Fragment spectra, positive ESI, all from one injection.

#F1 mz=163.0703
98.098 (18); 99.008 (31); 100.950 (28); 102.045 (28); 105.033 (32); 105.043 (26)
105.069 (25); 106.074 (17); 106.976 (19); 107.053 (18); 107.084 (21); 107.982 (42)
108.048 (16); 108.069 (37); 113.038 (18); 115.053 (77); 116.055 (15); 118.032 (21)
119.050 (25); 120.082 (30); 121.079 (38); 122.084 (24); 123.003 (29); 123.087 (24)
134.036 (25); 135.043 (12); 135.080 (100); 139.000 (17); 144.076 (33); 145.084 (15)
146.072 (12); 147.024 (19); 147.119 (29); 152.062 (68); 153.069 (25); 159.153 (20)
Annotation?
Unknown. Observed at 8.2 min.

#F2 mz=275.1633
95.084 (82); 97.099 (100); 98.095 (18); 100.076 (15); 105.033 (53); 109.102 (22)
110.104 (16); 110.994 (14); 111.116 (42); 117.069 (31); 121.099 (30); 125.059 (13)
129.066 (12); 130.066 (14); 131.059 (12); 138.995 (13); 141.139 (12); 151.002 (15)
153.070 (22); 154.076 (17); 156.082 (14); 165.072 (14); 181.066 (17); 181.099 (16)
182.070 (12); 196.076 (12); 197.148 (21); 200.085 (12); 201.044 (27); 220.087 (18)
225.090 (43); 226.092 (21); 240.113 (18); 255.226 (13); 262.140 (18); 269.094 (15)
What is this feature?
Best ion formula, uncertain: C17H23O3+. This ion alone may not settle the call. Much of the strong signal is not assigned to this ion. Observed at 8.2 min.

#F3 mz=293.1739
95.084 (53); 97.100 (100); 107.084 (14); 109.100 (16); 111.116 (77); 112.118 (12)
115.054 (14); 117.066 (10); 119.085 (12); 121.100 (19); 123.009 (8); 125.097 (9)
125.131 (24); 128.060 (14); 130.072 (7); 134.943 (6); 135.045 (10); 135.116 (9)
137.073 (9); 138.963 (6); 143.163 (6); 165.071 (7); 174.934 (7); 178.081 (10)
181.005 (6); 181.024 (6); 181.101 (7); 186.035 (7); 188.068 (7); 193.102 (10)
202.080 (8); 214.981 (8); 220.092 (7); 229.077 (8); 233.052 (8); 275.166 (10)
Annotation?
Best ion formula, uncertain: C17H25O4+. Observed at 8.2 min.
Fragment ions: 95.084 = C7H11+; 97.100 = C7H13+; 107.084 = C8H11+; 109.100 = C8H13+; 111.116 = C8H15+; 115.054 = C9H7+; 119.085 = C9H11+; 121.100 = C9H13+; 125.097 = C8H13O+; 125.131 = C9H17+; 135.116 = C10H15+; 181.101 = C14H13+; 193.102 = C15H13+; 275.166 = C17H23O3+ loss of H2O

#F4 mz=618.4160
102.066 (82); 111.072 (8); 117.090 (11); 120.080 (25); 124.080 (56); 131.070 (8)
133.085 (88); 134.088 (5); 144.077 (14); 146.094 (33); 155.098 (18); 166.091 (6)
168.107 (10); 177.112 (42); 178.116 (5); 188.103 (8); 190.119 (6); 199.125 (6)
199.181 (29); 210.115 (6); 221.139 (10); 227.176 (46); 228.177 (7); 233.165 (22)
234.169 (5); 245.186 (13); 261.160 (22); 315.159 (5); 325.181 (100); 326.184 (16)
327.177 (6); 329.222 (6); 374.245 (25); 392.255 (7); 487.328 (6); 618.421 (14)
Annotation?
C33H56N5O6+; most likely C33H55N5O6 as [M+H]+. No structure assigned. A better scan would help confirm this. Observed at 8.2 min.
Fragment ions: 102.066 = C3H8N3O+; 117.090 = C6H13O2+; 120.080 = C8H10N+; 131.070 = C6H11O3+; 144.077 = C5H10N3O2+; 188.103 = C7H14N3O3+; 199.181 = C11H23N2O+; 233.165 = C14H21N2O+; 374.245 = C21H32N3O3+; 392.255 = C21H34N3O4+; 618.421 = C33H56N5O6+ precursor

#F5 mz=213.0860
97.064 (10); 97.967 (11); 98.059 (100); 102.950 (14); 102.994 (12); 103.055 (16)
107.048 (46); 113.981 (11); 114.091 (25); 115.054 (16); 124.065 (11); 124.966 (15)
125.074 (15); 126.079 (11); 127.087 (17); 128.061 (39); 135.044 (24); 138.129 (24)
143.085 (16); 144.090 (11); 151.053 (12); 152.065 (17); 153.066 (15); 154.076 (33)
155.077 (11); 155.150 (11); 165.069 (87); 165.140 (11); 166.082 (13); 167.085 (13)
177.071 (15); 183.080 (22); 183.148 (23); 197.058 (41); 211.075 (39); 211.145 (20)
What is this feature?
Precursor loses C2H4O2 to 153.066, C3H2O3 to 127.087. Fragments with one fitting formula: 127.087 C6H11N2O+. Observed at 8.2 min.

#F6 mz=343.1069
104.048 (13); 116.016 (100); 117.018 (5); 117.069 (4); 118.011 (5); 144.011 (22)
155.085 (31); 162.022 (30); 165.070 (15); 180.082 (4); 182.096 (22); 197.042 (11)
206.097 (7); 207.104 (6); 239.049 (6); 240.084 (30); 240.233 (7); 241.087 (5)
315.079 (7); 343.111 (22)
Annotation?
Best ion formula, uncertain: C18H19N2O3S+. Observed at 8.3 min.
Fragment ions: 104.048 = C7H6N+; 116.016 = C4H6NOS+; 117.069 = C9H9+; 144.011 = C5H6NO2S+; 155.085 = C12H11+; 162.022 = C5H8NO3S+; 182.096 = C13H12N+; 197.042 = C13H9S+; 240.084 = C15H14NS+; 315.079 = C16H15N2O3S+ loss of C2H4; 343.111 = C18H19N2O3S+ precursor

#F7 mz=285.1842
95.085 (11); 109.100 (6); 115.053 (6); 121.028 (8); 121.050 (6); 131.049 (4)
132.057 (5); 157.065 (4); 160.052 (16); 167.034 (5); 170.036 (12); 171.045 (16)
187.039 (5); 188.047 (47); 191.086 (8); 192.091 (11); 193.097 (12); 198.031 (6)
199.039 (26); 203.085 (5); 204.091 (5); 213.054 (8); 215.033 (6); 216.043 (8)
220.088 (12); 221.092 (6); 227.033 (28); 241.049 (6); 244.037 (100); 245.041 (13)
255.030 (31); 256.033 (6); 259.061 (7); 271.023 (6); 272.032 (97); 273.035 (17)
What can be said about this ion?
Likely metal adduct ion. Observed at 8.3 min.

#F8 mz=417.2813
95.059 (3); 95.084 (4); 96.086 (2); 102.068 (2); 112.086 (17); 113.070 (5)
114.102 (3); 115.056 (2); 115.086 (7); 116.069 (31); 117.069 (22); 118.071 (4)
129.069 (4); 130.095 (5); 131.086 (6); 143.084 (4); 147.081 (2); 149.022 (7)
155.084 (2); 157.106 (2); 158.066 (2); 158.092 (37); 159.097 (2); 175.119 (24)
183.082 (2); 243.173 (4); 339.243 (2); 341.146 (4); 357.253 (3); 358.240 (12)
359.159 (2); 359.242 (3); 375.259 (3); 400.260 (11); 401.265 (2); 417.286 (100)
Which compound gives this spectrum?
Fragments with one fitting formula: 116.069 C5H10NO2+, 115.086 C5H11N2O+. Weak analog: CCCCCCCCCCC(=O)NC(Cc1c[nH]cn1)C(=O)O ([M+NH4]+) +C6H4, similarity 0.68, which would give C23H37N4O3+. Observed at 8.3 min.

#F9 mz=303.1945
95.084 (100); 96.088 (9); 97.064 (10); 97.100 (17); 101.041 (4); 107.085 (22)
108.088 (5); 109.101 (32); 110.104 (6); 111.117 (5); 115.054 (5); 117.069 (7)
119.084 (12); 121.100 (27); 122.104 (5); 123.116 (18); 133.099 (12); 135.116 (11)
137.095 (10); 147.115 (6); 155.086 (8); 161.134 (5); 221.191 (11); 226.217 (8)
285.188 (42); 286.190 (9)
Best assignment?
Fragments with one fitting formula: 111.117 C8H15+, 97.100 C7H13+. Ranked ion formulas (unconfirmed): C16H31O3S+, score 0.10. Observed at 8.3 min.

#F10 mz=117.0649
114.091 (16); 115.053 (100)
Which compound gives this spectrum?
C4H9N2O2+; most likely C4H8N2O2 as [M+H]+. No structure assigned. Much of the strong signal is not assigned to this ion. Observed at 8.4 min.

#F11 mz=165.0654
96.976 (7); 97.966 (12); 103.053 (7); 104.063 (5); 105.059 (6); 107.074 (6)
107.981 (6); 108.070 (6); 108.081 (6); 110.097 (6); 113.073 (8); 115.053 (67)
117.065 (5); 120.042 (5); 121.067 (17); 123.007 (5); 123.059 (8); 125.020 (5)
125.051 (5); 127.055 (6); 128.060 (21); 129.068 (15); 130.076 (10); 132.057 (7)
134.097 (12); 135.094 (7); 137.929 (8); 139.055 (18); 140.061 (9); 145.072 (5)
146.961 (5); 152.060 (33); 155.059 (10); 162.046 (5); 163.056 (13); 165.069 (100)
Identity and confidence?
No annotation. Observed at 8.4 min.

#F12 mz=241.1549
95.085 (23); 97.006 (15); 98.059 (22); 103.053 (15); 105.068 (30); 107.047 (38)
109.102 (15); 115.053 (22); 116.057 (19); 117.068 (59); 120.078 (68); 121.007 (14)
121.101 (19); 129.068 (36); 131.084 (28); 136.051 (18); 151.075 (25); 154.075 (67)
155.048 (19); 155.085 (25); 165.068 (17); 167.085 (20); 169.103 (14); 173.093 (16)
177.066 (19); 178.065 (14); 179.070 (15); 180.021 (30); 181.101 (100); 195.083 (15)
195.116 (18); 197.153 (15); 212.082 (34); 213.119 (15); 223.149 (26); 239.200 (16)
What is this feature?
Precursor loses C5H8 to 173.093. Fragments with one fitting formula: 109.102 C8H13+. Observed at 8.5 min.

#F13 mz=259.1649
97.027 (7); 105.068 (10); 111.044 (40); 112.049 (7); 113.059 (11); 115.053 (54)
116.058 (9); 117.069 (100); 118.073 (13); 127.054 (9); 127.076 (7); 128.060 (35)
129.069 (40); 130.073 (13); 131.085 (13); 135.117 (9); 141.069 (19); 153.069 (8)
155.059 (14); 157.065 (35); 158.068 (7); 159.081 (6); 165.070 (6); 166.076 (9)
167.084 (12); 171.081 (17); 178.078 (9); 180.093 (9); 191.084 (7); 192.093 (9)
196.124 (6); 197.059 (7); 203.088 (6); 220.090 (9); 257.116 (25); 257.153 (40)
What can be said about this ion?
Fragments with one fitting formula: 135.117 C10H15+. Ranked ion formulas (unconfirmed): C17H23O2+, score 0.20. Observed at 8.5 min.

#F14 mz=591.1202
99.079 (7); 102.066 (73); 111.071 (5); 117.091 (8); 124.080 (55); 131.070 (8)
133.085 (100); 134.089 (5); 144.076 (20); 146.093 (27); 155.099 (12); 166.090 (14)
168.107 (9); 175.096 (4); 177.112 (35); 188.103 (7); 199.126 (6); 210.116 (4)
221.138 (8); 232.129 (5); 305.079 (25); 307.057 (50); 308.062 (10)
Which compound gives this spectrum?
The ion is C32H24NaO10+. Observed at 8.6 min.

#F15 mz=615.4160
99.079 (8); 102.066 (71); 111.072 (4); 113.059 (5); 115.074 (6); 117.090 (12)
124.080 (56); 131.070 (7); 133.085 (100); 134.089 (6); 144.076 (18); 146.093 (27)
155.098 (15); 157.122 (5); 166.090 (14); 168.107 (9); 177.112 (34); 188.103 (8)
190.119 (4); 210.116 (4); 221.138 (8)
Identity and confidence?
Tentatively GameXPeptide F, CC(C)CC1NC(=O)C(Cc2ccc(N)cc2)NC(=O)C(CC(C)C)NC(=O)C(CC(C)C)NC(=O)C(CC(C)C)NC1=O or a related isomer (C33H54N6O5, [M+H]+). A better scan would help confirm this. Observed at 8.6 min.
Fragment ions: 99.079 = C6H11O+; 102.066 = C3H8N3O+; 113.059 = C6H9O2+; 117.090 = C6H13O2+; 131.070 = C6H11O3+; 144.076 = C5H10N3O2+; 157.122 = C9H17O2+; 188.103 = C7H14N3O3+; 210.116 = C5H16N5O4+
Candidates for C33H54N6O5 [M+H]+, with the chance of each: GameXPeptide F, CC(C)CC1NC(=O)C(Cc2ccc(N)cc2)NC(=O)C(CC(C)C)NC(=O)C(CC(C)C)NC(=O)C(CC(C)C)NC1=O, p=0.62; not listed, p=0.38

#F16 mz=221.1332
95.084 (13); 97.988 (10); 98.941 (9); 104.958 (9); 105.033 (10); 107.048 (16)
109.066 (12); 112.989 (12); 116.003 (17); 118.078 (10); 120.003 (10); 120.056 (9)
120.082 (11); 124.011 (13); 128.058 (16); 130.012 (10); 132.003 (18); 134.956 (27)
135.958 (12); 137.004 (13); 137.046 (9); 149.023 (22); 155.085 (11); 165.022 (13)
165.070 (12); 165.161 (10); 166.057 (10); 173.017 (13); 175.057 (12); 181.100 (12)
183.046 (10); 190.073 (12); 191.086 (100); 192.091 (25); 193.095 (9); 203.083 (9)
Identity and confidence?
Precursor loses C4H8 to 165.070. Ranked ion formulas (unconfirmed): C17H17+, score 0.18. Observed at 8.6 min.

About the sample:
Species: Photorhabdus or Xenorhabdus
Mass spectrometer: impact
Preparation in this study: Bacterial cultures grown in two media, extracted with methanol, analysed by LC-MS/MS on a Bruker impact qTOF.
Method: Bruker impact qTOF LC-MS/MS
Extract: methanol
Material: bacterial culture extract
Data set: PhotoXeno Thai screen
Repository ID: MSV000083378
